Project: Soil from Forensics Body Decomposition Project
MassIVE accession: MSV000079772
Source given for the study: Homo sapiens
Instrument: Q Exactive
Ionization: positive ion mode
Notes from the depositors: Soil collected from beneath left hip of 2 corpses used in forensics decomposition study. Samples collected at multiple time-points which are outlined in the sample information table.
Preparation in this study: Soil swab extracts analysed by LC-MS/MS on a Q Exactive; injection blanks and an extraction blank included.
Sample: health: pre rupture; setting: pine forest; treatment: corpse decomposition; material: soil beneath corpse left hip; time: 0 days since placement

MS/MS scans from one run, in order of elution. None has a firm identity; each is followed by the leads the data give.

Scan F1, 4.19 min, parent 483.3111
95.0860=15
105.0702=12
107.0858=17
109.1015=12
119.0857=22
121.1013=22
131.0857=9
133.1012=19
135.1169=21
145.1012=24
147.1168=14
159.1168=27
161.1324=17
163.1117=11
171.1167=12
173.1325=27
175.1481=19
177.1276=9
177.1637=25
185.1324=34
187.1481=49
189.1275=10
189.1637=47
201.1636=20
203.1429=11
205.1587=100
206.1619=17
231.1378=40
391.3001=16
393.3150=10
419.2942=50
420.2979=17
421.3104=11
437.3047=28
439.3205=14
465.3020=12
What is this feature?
Likely formula C30H42O5 ([M+H]+, ion C30H43O5+). Estimated probability 0.73.
Peak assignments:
95.0860 = C7H11+
105.0702 = C8H9+
107.0858 = C8H11+
109.1015 = C8H13+
119.0857 = C9H11+
131.0857 = C10H11+
135.1169 = C10H15+
145.1012 = C11H13+
147.1168 = C11H15+
159.1168 = C12H15+
161.1324 = C12H17+
163.1117 = C11H15O+
171.1167 = C13H15+
173.1325 = C13H17+
175.1481 = C13H19+
177.1276 = C12H17O+
177.1637 = C13H21+
185.1324 = C14H17+
187.1481 = C14H19+
189.1275 = C13H17O+
189.1637 = C14H21+
201.1636 = C15H21+
203.1429 = C14H19O+
205.1587 = C14H21O+
231.1378 = C15H19O2+
391.3001 = C28H39O+
393.3150 = C28H41O+
419.2942 = C29H39O2+
421.3104 = C29H41O2+
437.3047 = C29H41O3+
439.3205 = C29H43O3+
465.3020 = C30H41O4+

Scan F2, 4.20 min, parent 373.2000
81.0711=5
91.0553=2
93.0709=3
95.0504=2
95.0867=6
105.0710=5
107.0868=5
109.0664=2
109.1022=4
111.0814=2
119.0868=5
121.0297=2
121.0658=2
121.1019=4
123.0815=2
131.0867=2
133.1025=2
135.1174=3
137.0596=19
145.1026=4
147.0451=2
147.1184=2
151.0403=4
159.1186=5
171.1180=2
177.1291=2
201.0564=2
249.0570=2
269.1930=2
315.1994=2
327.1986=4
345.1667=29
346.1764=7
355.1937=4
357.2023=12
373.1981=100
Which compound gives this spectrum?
Ion formula probably C20H30NaO5+. This scan alone may not settle the call. Estimated probability 0.71.
Peak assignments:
81.0711 = C6H9+
91.0553 = C7H7+
93.0709 = C7H9+
95.0504 = C6H7O+
95.0867 = C7H11+
105.0710 = C8H9+
107.0868 = C8H11+
109.1022 = C8H13+
111.0814 = C7H11O+
119.0868 = C9H11+
121.0297 = C7H5O2+
121.0658 = C8H9O+
123.0815 = C8H11O+
131.0867 = C10H11+
135.1174 = C10H15+
137.0596 = C8H9O2+
147.0451 = C9H7O2+
151.0403 = C8H7O3+
171.1180 = C13H15+
345.1667 = C18H26NaO5+
346.1764 = C18H27NaO5+•
373.1981 = C20H30NaO5+ precursor

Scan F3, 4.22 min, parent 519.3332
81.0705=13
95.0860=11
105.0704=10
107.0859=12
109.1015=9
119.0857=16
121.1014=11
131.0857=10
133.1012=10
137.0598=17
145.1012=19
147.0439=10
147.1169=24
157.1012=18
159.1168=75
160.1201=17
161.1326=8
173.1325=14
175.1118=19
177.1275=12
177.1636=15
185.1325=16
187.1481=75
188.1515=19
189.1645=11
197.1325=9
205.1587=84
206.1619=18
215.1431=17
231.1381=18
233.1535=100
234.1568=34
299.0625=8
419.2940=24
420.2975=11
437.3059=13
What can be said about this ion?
Ion formula probably C30H47O7+. Estimated probability 0.55.
Peak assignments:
81.0705 = C6H9+
95.0860 = C7H11+
105.0704 = C8H9+
107.0859 = C8H11+
109.1015 = C8H13+
119.0857 = C9H11+
131.0857 = C10H11+
137.0598 = C8H9O2+
145.1012 = C11H13+
147.0439 = C9H7O2+
147.1169 = C11H15+
157.1012 = C12H13+
159.1168 = C12H15+
161.1326 = C12H17+
173.1325 = C13H17+
175.1118 = C12H15O+
177.1275 = C12H17O+
177.1636 = C13H21+
185.1325 = C14H17+
187.1481 = C14H19+
189.1645 = C14H21+
197.1325 = C15H17+
205.1587 = C14H21O+
215.1431 = C15H19O+
231.1381 = C15H19O2+
233.1535 = C15H21O2+
419.2940 = C29H39O2+
437.3059 = C29H41O3+

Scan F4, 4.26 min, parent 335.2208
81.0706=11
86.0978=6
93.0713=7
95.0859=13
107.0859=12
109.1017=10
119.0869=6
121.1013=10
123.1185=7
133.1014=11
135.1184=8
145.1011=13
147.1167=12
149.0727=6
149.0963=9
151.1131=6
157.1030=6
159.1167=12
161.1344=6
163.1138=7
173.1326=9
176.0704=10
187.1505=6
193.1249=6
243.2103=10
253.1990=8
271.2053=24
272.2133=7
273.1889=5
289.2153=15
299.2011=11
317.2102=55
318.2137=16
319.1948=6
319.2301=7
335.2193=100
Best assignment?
Losses from the precursor: H2O to 317.2102, 2 H2O to 299.2011, CH2O2 to 289.2153, CH2O2 + H2O to 271.2053. Fragments with one fitting formula: 173.1326 C13H17+, 159.1167 C12H15+, 147.1167 C11H15+, 145.1011 C11H13+, 109.1017 C8H13+, 107.0859 C8H11+, 95.0859 C7H11+, 81.0706 C6H9+.

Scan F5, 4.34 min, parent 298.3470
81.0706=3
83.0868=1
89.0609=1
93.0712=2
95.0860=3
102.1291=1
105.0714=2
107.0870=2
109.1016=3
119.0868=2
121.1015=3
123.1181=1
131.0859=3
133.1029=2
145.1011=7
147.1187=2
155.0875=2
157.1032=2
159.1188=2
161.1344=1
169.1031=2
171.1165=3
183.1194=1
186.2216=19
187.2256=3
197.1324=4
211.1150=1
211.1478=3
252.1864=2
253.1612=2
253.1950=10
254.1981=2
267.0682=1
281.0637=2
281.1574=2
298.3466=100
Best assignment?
Composition C20H44N+; not identified further.

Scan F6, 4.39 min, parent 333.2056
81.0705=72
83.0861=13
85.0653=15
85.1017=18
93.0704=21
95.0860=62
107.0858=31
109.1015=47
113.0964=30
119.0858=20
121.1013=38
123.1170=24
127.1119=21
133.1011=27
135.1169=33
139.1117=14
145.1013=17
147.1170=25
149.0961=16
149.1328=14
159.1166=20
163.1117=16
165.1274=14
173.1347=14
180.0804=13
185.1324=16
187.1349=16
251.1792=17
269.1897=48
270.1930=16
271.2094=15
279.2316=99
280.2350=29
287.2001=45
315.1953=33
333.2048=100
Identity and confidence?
Likely formula C20H28O4 ([M+H]+, ion C20H29O4+). This scan alone may not settle the call. Estimated probability 0.81.
Peak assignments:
81.0705 = C6H9+
83.0861 = C6H11+
85.0653 = C5H9O+
85.1017 = C6H13+
93.0704 = C7H9+
95.0860 = C7H11+
107.0858 = C8H11+
109.1015 = C8H13+
113.0964 = C7H13O+
119.0858 = C9H11+
123.1170 = C9H15+
127.1119 = C8H15O+
135.1169 = C10H15+
139.1117 = C9H15O+
145.1013 = C11H13+
147.1170 = C11H15+
149.0961 = C10H13O+
149.1328 = C11H17+
159.1166 = C12H15+
163.1117 = C11H15O+
165.1274 = C11H17O+
185.1324 = C14H17+
251.1792 = C19H23+
269.1897 = C19H25O+
287.2001 = C19H27O2+
315.1953 = C20H27O3+
333.2048 = C20H29O4+ precursor

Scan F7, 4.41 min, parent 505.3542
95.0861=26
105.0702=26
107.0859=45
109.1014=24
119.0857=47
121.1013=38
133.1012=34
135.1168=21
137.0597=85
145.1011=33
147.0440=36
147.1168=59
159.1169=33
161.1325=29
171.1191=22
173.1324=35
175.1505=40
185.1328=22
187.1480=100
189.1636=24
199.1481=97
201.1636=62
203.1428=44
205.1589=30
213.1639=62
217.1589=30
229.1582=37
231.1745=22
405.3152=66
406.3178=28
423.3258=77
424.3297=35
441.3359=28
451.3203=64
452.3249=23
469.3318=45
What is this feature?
[M+H]+ of C30H48O6; probably Myrianthic acid, CC1CCC2(C(=O)O)CCC3(C)C(=CCC4C5(C)CC(O)C(O)C(C)(CO)C5CCC43C)C2C1(C)O or a near isomer. Class: Prenol lipids. Estimated probability 0.73.
Peak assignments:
95.0861 = C7H11+
105.0702 = C8H9+
107.0859 = C8H11+
109.1014 = C8H13+
119.0857 = C9H11+
135.1168 = C10H15+
137.0597 = C8H9O2+
145.1011 = C11H13+
147.0440 = C9H7O2+
147.1168 = C11H15+
159.1169 = C12H15+
161.1325 = C12H17+
173.1324 = C13H17+
185.1328 = C14H17+
187.1480 = C14H19+
189.1636 = C14H21+
199.1481 = C15H19+
201.1636 = C15H21+
203.1428 = C14H19O+
205.1589 = C14H21O+
213.1639 = C16H21+
217.1589 = C15H21O+
229.1582 = C16H21O+
231.1745 = C16H23O+
405.3152 = C29H41O+
423.3258 = C29H43O2+
441.3359 = C29H45O3+
451.3203 = C30H43O3+
469.3318 = C30H45O4+
Possible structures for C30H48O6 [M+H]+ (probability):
22% 1,2,3,19-Tetrahydroxyurs-12-en-28-oic acid, CC1CCC2(C(=O)O)CCC3(C)C(=CCC4C5(C)C(O)C(O)C(O)C(C)(C)C5CCC43C)C2C1(C)O
21% Myrianthic acid, CC1CCC2(C(=O)O)CCC3(C)C(=CCC4C5(C)CC(O)C(O)C(C)(CO)C5CCC43C)C2C1(C)O
4% Roxburic acid, CC1CCC2(C(=O)O)CCC3(C)C(=CCC4C5(C)CC(O)C(O)C(C)(C)C5CC(O)C43C)C2C1(C)O
53% not listed

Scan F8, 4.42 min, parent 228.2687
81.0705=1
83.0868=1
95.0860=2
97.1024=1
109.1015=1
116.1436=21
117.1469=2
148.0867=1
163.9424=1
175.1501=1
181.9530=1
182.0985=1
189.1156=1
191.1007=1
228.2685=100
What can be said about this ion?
Composition C15H34N+; not identified further. Class: Organonitrogen compounds. This scan alone may not settle the call. Estimated probability 0.98.
Peak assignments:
116.1436 = C7H18N+
228.2685 = C15H34N+ precursor

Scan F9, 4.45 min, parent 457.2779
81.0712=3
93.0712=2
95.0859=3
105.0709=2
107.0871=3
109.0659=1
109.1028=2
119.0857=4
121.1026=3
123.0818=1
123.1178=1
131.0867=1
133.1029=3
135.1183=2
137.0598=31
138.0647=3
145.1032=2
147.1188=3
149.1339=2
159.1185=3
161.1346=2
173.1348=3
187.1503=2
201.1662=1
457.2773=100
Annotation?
Fragments with one fitting formula: 119.0857 C9H11+, 95.0859 C7H11+, 93.0712 C7H9+.

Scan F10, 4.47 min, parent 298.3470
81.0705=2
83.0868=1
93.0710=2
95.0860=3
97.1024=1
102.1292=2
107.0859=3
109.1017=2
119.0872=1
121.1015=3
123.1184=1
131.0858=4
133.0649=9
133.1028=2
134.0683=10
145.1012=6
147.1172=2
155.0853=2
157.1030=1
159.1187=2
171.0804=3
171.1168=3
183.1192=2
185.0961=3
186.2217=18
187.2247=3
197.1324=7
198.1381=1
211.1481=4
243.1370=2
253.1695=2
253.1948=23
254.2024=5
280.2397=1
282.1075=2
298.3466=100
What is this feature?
Ion formula probably C20H44N+. This scan alone may not settle the call.

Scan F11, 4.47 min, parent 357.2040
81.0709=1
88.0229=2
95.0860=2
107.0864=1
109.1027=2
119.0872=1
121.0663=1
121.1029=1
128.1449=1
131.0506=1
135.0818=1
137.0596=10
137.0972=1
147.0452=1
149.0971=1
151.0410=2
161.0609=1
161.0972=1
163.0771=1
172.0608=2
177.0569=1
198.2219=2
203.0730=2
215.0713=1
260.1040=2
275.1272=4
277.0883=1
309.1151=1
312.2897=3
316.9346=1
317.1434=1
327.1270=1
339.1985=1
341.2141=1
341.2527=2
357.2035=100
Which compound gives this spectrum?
Ion formula probably C20H30NaO4+. This scan alone may not settle the call.

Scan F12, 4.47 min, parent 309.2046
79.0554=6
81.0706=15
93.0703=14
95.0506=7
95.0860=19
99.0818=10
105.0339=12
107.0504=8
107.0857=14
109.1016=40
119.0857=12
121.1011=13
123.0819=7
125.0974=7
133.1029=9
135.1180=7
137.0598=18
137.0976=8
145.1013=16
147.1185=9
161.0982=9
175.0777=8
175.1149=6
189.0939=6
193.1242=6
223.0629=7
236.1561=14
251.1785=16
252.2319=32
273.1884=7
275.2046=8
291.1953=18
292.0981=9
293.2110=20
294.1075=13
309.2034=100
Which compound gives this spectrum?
Losses from the precursor: H2O to 291.1953. Fragments with one fitting formula: 145.1013 C11H13+, 125.0974 C8H13O+, 119.0857 C9H11+, 109.1016 C8H13+, 107.0857 C8H11+, 107.0504 C7H7O+, 95.0860 C7H11+, 93.0703 C7H9+, 81.0706 C6H9+, 79.0554 C6H7+.

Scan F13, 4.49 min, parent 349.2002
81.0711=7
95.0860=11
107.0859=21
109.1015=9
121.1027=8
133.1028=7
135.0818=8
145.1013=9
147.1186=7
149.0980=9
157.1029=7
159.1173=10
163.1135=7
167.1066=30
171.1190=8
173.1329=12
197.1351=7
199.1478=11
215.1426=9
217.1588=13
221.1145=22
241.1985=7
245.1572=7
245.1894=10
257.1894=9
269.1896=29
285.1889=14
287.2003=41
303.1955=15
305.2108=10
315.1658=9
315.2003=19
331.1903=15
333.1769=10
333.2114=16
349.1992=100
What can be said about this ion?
Ion formula probably C20H29O5+. Estimated probability 0.51.
Peak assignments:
81.0711 = C6H9+
95.0860 = C7H11+
107.0859 = C8H11+
109.1015 = C8H13+
145.1013 = C11H13+
159.1173 = C12H15+
167.1066 = C10H15O2+
173.1329 = C13H17+
199.1478 = C15H19+
215.1426 = C15H19O+
217.1588 = C15H21O+
245.1894 = C17H25O+
257.1894 = C18H25O+
269.1896 = C19H25O+
287.2003 = C19H27O2+
303.1955 = C19H27O3+
305.2108 = C19H29O3+
331.1903 = C20H27O4+
349.1992 = C20H29O5+ precursor

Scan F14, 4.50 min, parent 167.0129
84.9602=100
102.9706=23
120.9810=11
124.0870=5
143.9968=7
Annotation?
Likely inorganic or metal-containing ion. Estimated probability 0.80.

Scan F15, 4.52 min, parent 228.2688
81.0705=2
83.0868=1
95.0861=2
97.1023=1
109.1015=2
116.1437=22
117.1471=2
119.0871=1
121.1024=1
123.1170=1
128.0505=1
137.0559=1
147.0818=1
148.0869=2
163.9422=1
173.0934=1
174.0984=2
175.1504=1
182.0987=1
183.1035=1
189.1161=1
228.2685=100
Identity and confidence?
Composition C15H34N+; not identified further. This scan alone may not settle the call. Estimated probability 0.98.
Peak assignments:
97.1023 = C7H13+
116.1437 = C7H18N+
228.2685 = C15H34N+ precursor

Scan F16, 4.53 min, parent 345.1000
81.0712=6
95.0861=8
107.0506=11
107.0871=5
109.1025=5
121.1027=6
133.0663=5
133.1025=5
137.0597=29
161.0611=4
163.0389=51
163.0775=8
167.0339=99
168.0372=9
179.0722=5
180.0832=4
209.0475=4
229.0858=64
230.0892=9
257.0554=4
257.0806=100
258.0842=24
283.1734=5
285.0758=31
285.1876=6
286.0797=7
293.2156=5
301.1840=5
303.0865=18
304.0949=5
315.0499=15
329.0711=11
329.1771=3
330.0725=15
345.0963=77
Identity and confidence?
Tentatively COc1cc(O)c2c(c1)OC(c1ccc(O)cc1)C(OC(C)=O)C2=O (C18H16O7, [M+H]+). Estimated probability 0.52.
Peak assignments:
81.0712 = C6H9+
95.0861 = C7H11+
137.0597 = C8H9O2+
163.0389 = C9H7O3+
167.0339 = C8H7O4+
229.0858 = C14H13O3+
257.0806 = C15H13O4+
285.0758 = C16H13O5+
303.0865 = C16H15O6+
315.0499 = C16H11O7+
330.0725 = C17H14O7+•
345.0963 = C18H17O7+ precursor
Possible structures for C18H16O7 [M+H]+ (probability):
52% COc1cc(O)c2c(c1)OC(c1ccc(O)cc1)C(OC(C)=O)C2=O
48% not listed
